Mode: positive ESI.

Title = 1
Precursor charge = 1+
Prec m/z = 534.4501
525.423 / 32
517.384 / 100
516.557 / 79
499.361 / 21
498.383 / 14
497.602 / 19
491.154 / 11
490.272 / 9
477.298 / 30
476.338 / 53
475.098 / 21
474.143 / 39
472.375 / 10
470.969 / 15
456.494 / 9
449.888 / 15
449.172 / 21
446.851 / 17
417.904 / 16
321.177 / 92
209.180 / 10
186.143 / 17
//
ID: Tentative composition C33H60NO4+. A better scan would help confirm this. Much of the strong signal is not assigned to this ion. Elutes at 934 s.

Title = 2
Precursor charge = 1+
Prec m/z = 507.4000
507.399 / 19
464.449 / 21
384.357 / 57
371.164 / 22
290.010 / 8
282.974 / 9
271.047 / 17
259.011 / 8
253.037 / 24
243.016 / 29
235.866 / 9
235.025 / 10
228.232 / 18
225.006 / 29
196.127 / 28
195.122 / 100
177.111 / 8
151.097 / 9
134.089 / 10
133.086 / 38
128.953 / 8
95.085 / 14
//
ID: Formula candidates: C26H55N2O7+ (76% of fragment height). Elutes at 938 s.

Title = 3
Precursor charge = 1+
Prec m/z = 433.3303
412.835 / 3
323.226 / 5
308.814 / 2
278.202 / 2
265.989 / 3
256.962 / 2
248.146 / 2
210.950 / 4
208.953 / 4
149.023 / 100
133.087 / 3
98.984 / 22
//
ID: Tentative composition C27H45O4+. Confidence 0.58. Elutes at 939 s.
Fragment ions: m/z 149.023 C8H5O3+
Possible structures for C27H44O4 [M+H]+ (probability): 2-O-decyl 1-O-nonyl benzene-1,2-dicarboxylate, CCCCCCCCCCOC(=O)c1ccccc1C(=O)OCCCCCCCCC: 0.16 | other: 0.84

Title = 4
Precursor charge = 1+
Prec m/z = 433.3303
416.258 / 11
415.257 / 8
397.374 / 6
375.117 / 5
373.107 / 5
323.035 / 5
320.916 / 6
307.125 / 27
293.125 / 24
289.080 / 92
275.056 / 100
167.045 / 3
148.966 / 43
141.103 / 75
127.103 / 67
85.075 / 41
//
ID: Tentative composition C27H45O4+. A better scan would help confirm this. Much of the strong signal is not assigned to this ion. Elutes at 940 s.

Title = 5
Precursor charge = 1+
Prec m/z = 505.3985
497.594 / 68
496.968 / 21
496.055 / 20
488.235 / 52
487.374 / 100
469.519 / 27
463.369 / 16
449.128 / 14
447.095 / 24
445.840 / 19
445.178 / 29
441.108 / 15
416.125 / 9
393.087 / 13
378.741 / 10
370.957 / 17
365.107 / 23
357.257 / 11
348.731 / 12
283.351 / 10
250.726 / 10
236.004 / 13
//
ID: Tentative composition C30H53N2O4+. A better scan would help confirm this. Much of the strong signal is not assigned to this ion. Elutes at 942 s.

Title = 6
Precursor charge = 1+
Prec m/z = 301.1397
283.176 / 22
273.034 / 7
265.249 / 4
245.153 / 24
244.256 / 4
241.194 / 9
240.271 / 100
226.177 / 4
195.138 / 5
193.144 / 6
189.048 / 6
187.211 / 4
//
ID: Tentative composition C16H22NaO4+. This ion alone may not settle the call. Elutes at 944 s.

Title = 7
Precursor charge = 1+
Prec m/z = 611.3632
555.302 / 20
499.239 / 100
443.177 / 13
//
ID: Tentative composition C40H52O3P+. Likely class: Benzene and substituted derivatives. Confidence 0.66. Elutes at 951 s.
Fragment ions: m/z 443.177 C28H28O3P+ | m/z 499.239 C32H36O3P+ | m/z 555.302 C36H44O3P+ loss of C4H8
Possible structures for C40H51O3P [M+H]+ (probability): CC(C)(C)c1ccc(OP(Oc2ccc(-c3ccccc3)cc2)Oc2ccc(C(C)(C)C)cc2C(C)(C)C)c(C(C)(C)C)c1 (in silico): 0.10 | other: 0.90

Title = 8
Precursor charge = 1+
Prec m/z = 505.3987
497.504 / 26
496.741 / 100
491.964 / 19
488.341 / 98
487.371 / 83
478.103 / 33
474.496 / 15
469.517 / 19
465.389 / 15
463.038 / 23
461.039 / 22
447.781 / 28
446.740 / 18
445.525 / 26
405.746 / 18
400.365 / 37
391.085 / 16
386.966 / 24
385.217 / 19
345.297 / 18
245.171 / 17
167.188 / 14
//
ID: Tentative composition C30H53N2O4+. A better scan would help confirm this. Much of the strong signal is not assigned to this ion. Elutes at 954 s.

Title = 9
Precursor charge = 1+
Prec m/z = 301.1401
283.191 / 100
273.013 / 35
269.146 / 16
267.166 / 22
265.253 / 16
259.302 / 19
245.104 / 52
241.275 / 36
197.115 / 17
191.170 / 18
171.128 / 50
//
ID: The ion is C16H22NaO4+. This ion alone may not settle the call. Elutes at 956 s.

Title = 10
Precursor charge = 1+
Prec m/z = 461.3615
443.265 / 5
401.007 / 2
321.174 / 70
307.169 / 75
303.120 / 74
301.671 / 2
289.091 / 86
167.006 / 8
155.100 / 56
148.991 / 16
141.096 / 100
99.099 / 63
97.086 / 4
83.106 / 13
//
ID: The ion is C29H49O4+. A better scan would help confirm this. Much of the strong signal is not assigned to this ion. Elutes at 958 s.

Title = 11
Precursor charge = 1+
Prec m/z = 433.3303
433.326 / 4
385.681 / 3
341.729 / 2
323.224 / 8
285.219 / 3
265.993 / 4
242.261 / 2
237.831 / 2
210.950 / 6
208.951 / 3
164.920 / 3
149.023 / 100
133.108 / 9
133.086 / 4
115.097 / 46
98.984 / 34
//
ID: Tentative composition C27H45O4+. Confidence 0.58. Elutes at 967 s.
Fragment ions: m/z 149.023 C8H5O3+ | m/z 323.224 C19H31O4+
Possible structures for C27H44O4 [M+H]+ (probability): 2-O-decyl 1-O-nonyl benzene-1,2-dicarboxylate, CCCCCCCCCCOC(=O)c1ccccc1C(=O)OCCCCCCCCC: 0.10 | other: 0.90

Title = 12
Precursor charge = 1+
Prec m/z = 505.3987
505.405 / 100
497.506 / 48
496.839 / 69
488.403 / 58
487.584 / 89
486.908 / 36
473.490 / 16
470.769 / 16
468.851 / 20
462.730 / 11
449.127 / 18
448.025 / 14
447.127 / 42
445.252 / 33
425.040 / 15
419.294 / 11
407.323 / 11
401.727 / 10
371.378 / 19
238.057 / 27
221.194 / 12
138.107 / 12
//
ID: Tentative composition C30H53N2O4+. A better scan would help confirm this. Much of the strong signal is not assigned to this ion. Elutes at 976 s.

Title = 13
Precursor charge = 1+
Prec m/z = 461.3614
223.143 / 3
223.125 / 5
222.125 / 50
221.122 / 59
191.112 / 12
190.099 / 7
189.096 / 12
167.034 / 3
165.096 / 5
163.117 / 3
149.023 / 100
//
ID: Likely formula C29H48O4 ([M+H]+, ion C29H49O4+). Likely class: Benzene and substituted derivatives. Confidence 0.94. Elutes at 979 s.
Fragment ions: m/z 149.023 C8H5O3+
Possible structures for C29H48O4 [M+H]+ (probability): 1-O-decyl 2-O-undecyl benzene-1,2-dicarboxylate, CCCCCCCCCCCOC(=O)c1ccccc1C(=O)OCCCCCCCCCC: 0.18 | 2-henicosoxycarbonylbenzoic acid, CCCCCCCCCCCCCCCCCCCCCOC(=O)c1ccccc1C(=O)O: 0.06 | 2-O-heptan-2-yl 1-O-tetradecyl benzene-1,2-dicarboxylate, CCCCCCCCCCCCCCOC(=O)c1ccccc1C(=O)OC(C)CCCCC: 0.03 | other: 0.73

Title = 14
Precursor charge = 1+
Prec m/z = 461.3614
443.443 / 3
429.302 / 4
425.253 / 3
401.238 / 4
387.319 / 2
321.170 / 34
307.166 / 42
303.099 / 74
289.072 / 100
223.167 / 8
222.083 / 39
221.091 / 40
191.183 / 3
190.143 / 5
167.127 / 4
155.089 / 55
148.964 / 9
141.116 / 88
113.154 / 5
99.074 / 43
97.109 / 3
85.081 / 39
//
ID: The ion is C29H49O4+. A better scan would help confirm this. Much of the strong signal is not assigned to this ion. Elutes at 979 s.

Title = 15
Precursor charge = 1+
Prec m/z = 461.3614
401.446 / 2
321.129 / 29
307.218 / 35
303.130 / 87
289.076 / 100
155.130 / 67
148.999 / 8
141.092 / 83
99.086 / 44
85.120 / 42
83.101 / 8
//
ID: Tentative composition C29H49O4+. A better scan would help confirm this. Much of the strong signal is not assigned to this ion. Elutes at 991 s.

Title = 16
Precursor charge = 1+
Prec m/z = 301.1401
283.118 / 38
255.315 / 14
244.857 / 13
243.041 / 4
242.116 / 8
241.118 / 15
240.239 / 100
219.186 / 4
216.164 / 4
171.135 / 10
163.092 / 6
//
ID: The ion is C16H22NaO4+. This ion alone may not settle the call. Elutes at 995 s.

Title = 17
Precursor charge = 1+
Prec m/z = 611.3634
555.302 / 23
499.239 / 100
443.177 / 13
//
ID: Tentative composition C40H52O3P+. Likely class: Benzene and substituted derivatives. Confidence 0.66. Elutes at 996 s.
Fragment ions: m/z 443.177 C28H28O3P+ | m/z 499.239 C32H36O3P+ | m/z 555.302 C36H44O3P+ loss of C4H8
Possible structures for C40H51O3P [M+H]+ (probability): CC(C)(C)c1ccc(OP(Oc2ccc(-c3ccccc3)cc2)Oc2ccc(C(C)(C)C)cc2C(C)(C)C)c(C(C)(C)C)c1 (in silico): 0.10 | other: 0.90

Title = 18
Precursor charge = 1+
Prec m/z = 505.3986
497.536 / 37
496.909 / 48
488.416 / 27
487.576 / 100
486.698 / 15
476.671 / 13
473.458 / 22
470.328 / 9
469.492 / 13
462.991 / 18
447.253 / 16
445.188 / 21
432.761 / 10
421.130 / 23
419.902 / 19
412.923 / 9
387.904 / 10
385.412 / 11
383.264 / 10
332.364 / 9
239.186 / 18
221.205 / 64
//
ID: Tentative composition C30H53N2O4+. A better scan would help confirm this. Much of the strong signal is not assigned to this ion. Elutes at 997 s.

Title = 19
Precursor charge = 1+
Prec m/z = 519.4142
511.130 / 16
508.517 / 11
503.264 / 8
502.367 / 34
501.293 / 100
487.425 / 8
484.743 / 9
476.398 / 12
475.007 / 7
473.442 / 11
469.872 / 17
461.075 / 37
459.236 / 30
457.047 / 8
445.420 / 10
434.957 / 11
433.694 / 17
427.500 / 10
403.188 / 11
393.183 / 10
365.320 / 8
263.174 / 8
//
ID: Tentative composition C31H55N2O4+. A better scan would help confirm this. Much of the strong signal is not assigned to this ion. Elutes at 1001 s.

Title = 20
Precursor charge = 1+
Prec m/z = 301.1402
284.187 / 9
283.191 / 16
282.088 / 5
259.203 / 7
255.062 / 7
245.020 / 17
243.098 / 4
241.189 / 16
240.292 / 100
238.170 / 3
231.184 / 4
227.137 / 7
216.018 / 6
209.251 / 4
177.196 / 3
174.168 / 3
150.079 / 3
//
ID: Tentative composition C16H22NaO4+. This ion alone may not settle the call. Elutes at 1004 s.

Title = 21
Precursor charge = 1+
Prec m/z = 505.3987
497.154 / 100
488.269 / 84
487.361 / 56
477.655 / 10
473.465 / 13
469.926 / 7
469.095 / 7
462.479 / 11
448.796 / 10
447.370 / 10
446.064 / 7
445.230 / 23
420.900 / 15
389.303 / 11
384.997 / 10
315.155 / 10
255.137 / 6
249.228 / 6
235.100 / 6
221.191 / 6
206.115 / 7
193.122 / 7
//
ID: Tentative composition C30H53N2O4+. A better scan would help confirm this. Much of the strong signal is not assigned to this ion. Elutes at 1006 s.

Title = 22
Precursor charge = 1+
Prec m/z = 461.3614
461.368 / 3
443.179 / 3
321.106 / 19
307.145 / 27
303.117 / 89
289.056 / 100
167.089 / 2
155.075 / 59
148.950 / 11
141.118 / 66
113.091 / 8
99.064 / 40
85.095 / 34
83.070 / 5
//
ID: Tentative composition C29H49O4+. A better scan would help confirm this. Much of the strong signal is not assigned to this ion. Elutes at 1010 s.

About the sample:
Source: Homo sapiens
Acquired on: LTQ Velos ETD
Sample metadata: clinical group: reference population (no known metabolic disease); method: lipidomics LC-MS/MS positive mode; material: cerebrospinal fluid
Title: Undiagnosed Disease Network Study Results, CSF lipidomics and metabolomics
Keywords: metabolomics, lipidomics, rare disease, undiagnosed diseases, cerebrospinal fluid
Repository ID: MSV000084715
